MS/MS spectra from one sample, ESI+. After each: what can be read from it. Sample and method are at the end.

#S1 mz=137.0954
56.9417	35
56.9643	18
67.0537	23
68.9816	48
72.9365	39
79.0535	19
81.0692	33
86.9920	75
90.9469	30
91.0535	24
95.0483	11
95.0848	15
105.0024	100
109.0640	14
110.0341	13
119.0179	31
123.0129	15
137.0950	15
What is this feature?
Ion formula probably C9H13O+. Some main peaks are unassigned, so the spectrum may be mixed. Eluted at 14 s.

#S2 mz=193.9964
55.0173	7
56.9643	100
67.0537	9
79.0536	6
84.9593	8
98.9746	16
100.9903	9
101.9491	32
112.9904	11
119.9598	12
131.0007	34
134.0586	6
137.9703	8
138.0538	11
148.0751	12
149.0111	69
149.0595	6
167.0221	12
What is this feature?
Probably not a sample metabolite as such: calcium adduct ion, CaC3H8NO6+. Eluted at 32 s.

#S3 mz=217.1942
55.0540	24 <C4H7+>
57.0695	24 <C4H9+>
67.0537	42 <C5H7+>
69.0693	34 <C5H9+>
79.0535	54 <C6H7+>
81.0691	54 <C6H9+>
91.0534	24 <C7H7+>
93.0691	80 <C7H9+>
95.0484	85
95.0847	31 <C7H11+>
107.0847	58 <C8H11+>
121.1002	74 <C9H13+ (loss of C7H12)>
135.1160	60 <C10H15+ (loss of C6H10)>
149.1317	24 <C11H17+ (loss of C5H8)>
162.9926	27
190.9872	39
203.1418	100
204.9996	53
What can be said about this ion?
Ion formula probably C16H25+. The call may need more than this one scan. Eluted at 48 s.

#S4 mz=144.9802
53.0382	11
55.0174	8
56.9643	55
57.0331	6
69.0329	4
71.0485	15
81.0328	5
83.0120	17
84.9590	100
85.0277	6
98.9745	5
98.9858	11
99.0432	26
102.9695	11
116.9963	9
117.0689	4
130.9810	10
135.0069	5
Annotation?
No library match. No confident formula. Mass differences fit C2H2O to 102.9695, C2H4O2 to 84.9590. Low-mass fragments fit 83.0120 C4H3O2+. Eluted at 89 s.

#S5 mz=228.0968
55.0539	8 <C4H7+>
55.9339	24
56.9644	12
57.0328	7 <C3H5O+>
57.0695	15 <C4H9+>
62.0909	9
70.0644	14 <C4H8N+>
72.0806	9 <C4H10N+>
88.0756	11 <C4H10NO+>
102.0901	10 <C5H12NO+>
110.0704	100 <C5H8N3+>
155.8483	10
156.0760	29 <C6H10N3O2+ (loss of C3H4O2)>
169.9318	59
182.0928	23
197.9274	11
228.1002	13
Annotation?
Ion formula probably C9H14N3O4+. This ion alone may not settle the call. Eluted at 89 s.

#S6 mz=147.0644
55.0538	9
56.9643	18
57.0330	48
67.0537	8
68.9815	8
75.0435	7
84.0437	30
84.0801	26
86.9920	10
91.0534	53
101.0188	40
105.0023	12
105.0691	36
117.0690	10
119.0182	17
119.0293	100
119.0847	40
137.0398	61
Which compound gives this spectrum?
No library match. No confident formula. Low-mass fragments fit 84.0801 C5H10N+, 84.0437 C4H6NO+, 75.0435 C3H7O2+, 67.0537 C5H7+, 57.0330 C3H5O+, 55.0538 C4H7+. Eluted at 90 s.

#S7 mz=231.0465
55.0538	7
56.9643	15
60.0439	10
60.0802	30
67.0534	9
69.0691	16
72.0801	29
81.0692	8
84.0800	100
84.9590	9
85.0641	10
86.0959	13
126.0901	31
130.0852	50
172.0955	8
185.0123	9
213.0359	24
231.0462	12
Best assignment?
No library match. No confident formula. Mass differences fit H2O to 213.0359. Low-mass fragments fit 67.0534 C5H7+, 60.0439 C2H6NO+. Eluted at 91 s.

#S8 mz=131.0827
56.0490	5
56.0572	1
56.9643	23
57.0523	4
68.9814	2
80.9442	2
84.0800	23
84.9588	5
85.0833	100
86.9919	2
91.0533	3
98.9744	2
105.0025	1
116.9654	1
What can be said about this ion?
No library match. No confident formula. Low-mass fragments fit 56.0490 C3H6N+. Eluted at 101 s.

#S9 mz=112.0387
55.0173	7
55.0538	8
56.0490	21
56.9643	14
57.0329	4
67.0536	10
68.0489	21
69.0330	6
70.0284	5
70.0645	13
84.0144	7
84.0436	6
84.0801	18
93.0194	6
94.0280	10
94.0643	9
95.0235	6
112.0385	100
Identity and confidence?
C5H6NO2+; most likely C5H5NO2 as [M+H]+. No structure assigned. Eluted at 177 s.

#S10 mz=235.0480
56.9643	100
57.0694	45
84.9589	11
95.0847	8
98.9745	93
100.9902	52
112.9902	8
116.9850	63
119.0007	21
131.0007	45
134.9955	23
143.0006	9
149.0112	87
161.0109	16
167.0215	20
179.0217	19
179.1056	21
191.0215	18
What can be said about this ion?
Probably not a sample metabolite as such: calcium adduct ion, CaC7H15O6+. Eluted at 179 s.

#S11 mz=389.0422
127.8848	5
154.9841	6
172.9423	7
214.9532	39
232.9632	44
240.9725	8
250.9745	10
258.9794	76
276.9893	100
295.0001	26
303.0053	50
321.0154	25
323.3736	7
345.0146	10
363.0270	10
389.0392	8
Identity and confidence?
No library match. Tentative formulas, best first: C11H14N2NaO12+ (89% of fragment height). Eluted at 181 s.

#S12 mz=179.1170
56.9643	100
57.0694	16 <C4H9+>
67.0537	15 <C5H7+>
74.9746	14
79.0535	13 <C6H7+>
80.0487	13 <C5H6N+ (loss of C5H9NO)>
81.0521	14
81.0691	17 <C6H9+ (loss of C4H6N2O)>
91.0535	16 <C7H7+ (loss of C3H8N2O)>
95.0847	11 <C7H11+ (loss of C3H4N2O)>
105.0691	19 <C8H9+ (loss of C2H6N2O)>
117.0565	22 <C8H7N+•>
119.0845	12 <C9H11+ (loss of CH4N2O)>
130.0642	42 <C9H8N+ (loss of CH7NO)>
132.0798	71 <C9H10N+ (loss of CH5NO)>
133.1002	12
161.0111	9
171.0127	10
Best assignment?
Ion formula C10H15N2O+; adduct and structure open. Class: Pyridines and derivatives. Eluted at 212 s.

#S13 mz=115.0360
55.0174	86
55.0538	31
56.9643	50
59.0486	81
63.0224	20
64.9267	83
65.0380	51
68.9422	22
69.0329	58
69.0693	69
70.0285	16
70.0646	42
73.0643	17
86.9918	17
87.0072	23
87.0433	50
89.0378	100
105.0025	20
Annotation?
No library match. No confident formula. Low-mass fragments fit 70.0285 C3H4NO+, 59.0486 C3H7O+. Eluted at 235 s.

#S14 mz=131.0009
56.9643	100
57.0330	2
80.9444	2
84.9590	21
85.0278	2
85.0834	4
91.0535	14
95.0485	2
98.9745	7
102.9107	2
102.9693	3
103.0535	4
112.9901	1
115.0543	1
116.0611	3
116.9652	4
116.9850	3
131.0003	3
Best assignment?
Probably not a sample metabolite as such: calcium adduct ion, CaC3H7O3+. Eluted at 244 s.

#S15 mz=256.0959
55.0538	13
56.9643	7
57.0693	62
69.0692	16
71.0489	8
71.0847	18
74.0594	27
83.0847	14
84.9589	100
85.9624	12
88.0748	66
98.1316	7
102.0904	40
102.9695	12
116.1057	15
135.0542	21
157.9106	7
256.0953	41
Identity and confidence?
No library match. No confident formula. Low-mass fragments fit 116.1057 C6H14NO+, 102.0904 C5H12NO+, 88.0748 C4H10NO+, 74.0594 C3H8NO+, 71.0847 C5H11+, 71.0489 C4H7O+, 69.0692 C5H9+, 57.0693 C4H9+, 55.0538 C4H7+. Eluted at 249 s.

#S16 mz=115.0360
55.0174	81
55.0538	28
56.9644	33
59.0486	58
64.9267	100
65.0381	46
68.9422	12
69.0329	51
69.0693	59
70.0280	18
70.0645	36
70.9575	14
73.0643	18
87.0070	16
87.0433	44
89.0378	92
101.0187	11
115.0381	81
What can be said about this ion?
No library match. No confident formula. Low-mass fragments fit 70.0280 C3H4NO+, 59.0486 C3H7O+. Eluted at 283 s.

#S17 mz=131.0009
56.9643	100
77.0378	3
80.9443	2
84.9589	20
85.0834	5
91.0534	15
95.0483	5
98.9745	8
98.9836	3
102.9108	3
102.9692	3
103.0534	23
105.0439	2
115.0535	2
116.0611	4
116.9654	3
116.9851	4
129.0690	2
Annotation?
Probably not a sample metabolite as such: calcium adduct ion, CaC3H7O3+. Eluted at 298 s.

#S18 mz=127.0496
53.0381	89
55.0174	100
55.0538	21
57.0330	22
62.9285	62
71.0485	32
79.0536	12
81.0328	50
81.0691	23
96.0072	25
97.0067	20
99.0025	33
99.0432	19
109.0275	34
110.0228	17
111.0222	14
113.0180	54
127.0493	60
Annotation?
Ion formula C5H7N2O2+; adduct and structure open. Eluted at 311 s.

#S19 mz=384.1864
57.0694	9 <C4H9+>
81.0692	13 <C6H9+>
95.0850	8 <C7H11+>
110.0704	63 <C5H8N3+>
122.0703	11 <C6H8N3+>
156.0757	100 <C6H10N3O2+>
164.0807	57 <C8H10N3O+>
207.0858	13 <C9H11N4O2+>
208.0702	22 <C9H10N3O3+>
225.0970	54 <C9H13N4O3+>
235.0812	25 <C10H11N4O3+>
236.0655	13 <C10H10N3O4+>
253.0917	17 <C10H13N4O4+>
269.1591	15 <C12H21N4O3+>
271.1020	10 <C10H15N4O5+>
366.1767	18
367.1576	9 <C16H23N4O6+ (loss of NH3)>
384.1869	10 <precursor>
Best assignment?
[M+H]+ of C16H25N5O6; a weak lead is CC(C)CC(NC(=O)C(Cc1cnc[nH]1)NC(=O)C(N)CC(=O)O)C(=O)O or something close to it. Eluted at 315 s.

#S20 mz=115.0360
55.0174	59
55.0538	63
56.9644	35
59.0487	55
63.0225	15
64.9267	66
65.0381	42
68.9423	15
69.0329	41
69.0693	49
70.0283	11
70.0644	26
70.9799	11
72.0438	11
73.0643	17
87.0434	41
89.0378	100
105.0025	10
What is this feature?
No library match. No confident formula. Low-mass fragments fit 70.0283 C3H4NO+, 59.0487 C3H7O+. Eluted at 327 s.

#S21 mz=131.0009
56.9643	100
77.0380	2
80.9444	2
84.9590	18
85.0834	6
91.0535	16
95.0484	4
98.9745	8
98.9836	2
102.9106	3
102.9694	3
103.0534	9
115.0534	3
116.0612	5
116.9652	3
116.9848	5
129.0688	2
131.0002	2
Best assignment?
Probably not a sample metabolite as such: calcium adduct ion, CaC3H7O3+. Eluted at 347 s.

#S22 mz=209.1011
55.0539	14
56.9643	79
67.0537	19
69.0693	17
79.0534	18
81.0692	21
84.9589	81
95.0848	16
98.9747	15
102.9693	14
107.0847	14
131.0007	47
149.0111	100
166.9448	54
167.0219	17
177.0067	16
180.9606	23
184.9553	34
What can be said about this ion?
Ion formula C8H17O6+; adduct and structure open. A better scan would help confirm this. Some main peaks are unassigned, so the spectrum may be mixed. Eluted at 351 s.

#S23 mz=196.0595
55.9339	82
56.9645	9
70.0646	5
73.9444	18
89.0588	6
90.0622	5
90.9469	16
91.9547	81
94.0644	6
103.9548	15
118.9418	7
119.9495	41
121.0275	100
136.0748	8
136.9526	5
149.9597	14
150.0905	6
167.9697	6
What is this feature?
Ion formula C9H10NO4+; adduct and structure open. Some main peaks are unassigned, so the spectrum may be mixed. Eluted at 352 s.

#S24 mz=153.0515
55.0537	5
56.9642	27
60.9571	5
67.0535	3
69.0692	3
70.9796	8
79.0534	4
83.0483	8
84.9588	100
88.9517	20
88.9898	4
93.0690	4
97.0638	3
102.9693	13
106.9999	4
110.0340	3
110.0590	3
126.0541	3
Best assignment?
Ion formula probably C6H10NaO3+. Some main peaks are unassigned, so the spectrum may be mixed. Eluted at 357 s.

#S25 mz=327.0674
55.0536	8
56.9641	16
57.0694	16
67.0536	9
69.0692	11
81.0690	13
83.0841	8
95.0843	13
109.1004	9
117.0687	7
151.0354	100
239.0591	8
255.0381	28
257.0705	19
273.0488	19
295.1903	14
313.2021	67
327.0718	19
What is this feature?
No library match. No confident formula. Mass differences fit C6H8O6 to 151.0354. Low-mass fragments fit 117.0687 C9H9+, 109.1004 C8H13+, 95.0843 C7H11+, 81.0690 C6H9+, 69.0692 C5H9+, 67.0536 C5H7+, 57.0694 C4H9+, 55.0536 C4H7+. Eluted at 365 s.

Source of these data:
Sample origin: Homo sapiens
Instrument: Orbitrap Fusion Lumos
Method: C18 HSS T3, positive mode
Material: plasma (NIST RM 8231 suite)
Group: suite 1 material B
Extract: cold ethanol protein precipitation
Project: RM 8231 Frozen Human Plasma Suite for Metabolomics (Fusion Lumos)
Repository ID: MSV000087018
